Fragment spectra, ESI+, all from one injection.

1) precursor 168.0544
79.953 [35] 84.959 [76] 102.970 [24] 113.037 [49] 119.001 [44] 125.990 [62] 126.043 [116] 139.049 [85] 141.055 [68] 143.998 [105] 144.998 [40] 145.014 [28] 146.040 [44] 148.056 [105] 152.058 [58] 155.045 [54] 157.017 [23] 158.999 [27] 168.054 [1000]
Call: Losses from the precursor: C2H2O to 126.043. It comes off at 2.3 min.

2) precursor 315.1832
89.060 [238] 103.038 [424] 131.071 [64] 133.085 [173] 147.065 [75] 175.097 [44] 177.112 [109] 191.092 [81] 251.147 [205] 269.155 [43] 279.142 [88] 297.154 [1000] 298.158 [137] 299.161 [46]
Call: Probably not a sample metabolite as such: magnesium adduct ion, MgC15H31O3S+. Confidence 0.50. It comes off at 2.3 min.

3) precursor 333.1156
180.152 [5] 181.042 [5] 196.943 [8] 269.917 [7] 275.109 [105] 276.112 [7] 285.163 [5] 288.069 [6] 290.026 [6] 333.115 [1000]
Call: Ion formula probably C12H22NaO9+. Confidence 0.51. It comes off at 2.3 min.
Peaks: 333.115 precursor; 275.109 C10H20NaO7+ (loss of C2H2O2)

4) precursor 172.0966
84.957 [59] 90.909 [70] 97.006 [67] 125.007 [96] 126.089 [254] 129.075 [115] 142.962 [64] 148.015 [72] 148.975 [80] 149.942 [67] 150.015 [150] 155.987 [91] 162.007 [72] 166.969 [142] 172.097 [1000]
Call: Composition C8H14NO3+; not identified further. This scan alone may not settle the call. It comes off at 2.3 min.

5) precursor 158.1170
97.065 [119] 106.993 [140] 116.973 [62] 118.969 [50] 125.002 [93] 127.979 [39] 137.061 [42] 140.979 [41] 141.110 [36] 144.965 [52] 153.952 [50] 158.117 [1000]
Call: Composition C8H16NO2+; not identified further. This scan alone may not settle the call. It comes off at 2.4 min.

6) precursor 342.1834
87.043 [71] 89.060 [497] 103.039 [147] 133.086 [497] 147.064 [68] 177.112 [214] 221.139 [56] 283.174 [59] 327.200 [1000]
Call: Probably not a sample metabolite as such: magnesium adduct ion, MgC18H28N3S+. Confidence 0.64. It comes off at 2.4 min.

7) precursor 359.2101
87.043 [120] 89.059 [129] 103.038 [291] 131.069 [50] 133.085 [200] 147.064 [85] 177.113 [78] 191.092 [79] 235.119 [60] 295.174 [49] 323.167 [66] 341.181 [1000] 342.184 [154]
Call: Probably not a sample metabolite as such: magnesium adduct ion, MgC17H35O4S+. Confidence 0.81. It comes off at 2.4 min.

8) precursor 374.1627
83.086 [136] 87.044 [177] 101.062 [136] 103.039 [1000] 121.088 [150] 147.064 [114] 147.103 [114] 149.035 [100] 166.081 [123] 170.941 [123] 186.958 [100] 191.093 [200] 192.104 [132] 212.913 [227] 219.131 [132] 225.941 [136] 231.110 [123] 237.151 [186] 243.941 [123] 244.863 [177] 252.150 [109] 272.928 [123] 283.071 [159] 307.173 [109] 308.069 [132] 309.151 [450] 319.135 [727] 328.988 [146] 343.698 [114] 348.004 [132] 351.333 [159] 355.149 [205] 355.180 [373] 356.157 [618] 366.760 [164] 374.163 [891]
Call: Fragments with one fitting formula: 103.039 C4H7O3+, 87.044 C4H7O2+, 83.086 C6H11+. It comes off at 2.5 min.

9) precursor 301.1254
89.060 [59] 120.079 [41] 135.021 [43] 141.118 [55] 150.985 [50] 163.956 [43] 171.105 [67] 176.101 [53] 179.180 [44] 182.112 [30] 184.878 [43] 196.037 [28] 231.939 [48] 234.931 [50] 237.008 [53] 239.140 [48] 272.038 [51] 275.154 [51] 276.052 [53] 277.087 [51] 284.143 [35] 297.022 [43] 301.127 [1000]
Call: Ion formula probably C12H22NaO7+. Another ion of the same compound would help confirm this. It comes off at 2.5 min.

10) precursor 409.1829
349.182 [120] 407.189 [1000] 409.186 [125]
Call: Ion formula probably C16H34KO9+. Another ion of the same compound would help confirm this. Some main peaks are unassigned, so the spectrum may be mixed. It comes off at 2.6 min.

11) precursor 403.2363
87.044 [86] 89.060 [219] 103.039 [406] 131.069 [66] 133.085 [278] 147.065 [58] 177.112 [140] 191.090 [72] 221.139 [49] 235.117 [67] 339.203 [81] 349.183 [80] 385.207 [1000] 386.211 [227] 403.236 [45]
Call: Probably not a sample metabolite as such: magnesium adduct ion, MgC14H36N4O6Na+. Confidence 0.73. It comes off at 2.6 min.

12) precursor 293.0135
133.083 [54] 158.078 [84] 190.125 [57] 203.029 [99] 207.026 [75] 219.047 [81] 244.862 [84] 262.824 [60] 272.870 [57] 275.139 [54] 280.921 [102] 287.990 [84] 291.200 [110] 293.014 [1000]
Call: Composition C9H10N4NaO2S2+; not identified further. Another ion of the same compound would help confirm this. It comes off at 2.6 min.

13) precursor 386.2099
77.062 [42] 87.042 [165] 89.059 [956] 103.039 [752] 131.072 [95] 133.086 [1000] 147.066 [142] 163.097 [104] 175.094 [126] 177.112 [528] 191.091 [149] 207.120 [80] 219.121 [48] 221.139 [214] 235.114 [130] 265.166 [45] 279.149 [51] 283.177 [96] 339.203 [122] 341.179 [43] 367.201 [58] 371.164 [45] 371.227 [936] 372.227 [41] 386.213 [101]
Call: Probably not a sample metabolite as such: magnesium adduct ion, MgC13H34N2O9+. Confidence 0.74. It comes off at 2.6 min.

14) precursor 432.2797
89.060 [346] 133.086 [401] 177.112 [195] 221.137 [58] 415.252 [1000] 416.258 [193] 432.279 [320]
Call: [M+NH4]+ of C18H38O10, probably Nonaethylene glycol, OCCOCCOCCOCCOCCOCCOCCOCCOCCO. Confidence 0.87. It comes off at 2.7 min.
Peaks: 432.279 precursor; 415.252 C18H39O10+ (loss of NH3); 221.137 C10H21O5+ from *CCOCCOCCOCCOCCO; 177.112 C8H17O4+ from *CCOCCOCCOCCO; 133.086 C6H13O3+ from *CCOCCOCCO; 89.060 C4H9O2+ from *CCOCCO
Possible structures for C18H38O10 [M+NH4]+ (probability): Nonaethylene glycol, OCCOCCOCCOCCOCCOCCOCCOCCOCCO 0.87; none of these 0.13

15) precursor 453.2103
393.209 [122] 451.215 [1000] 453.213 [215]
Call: Composition C18H38KO10+; not identified further. Another ion of the same compound would help confirm this. Some main peaks are unassigned, so the spectrum may be mixed. It comes off at 2.7 min.

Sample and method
Sample origin: Homo sapiens
Mass spectrometer: maXis
Study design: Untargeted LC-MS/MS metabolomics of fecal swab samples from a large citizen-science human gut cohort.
Material: feces
Extract: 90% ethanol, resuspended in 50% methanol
Clinical group: unhealthy (not otherwise specified)
Data set: AmericanGut3K dataset
MassIVE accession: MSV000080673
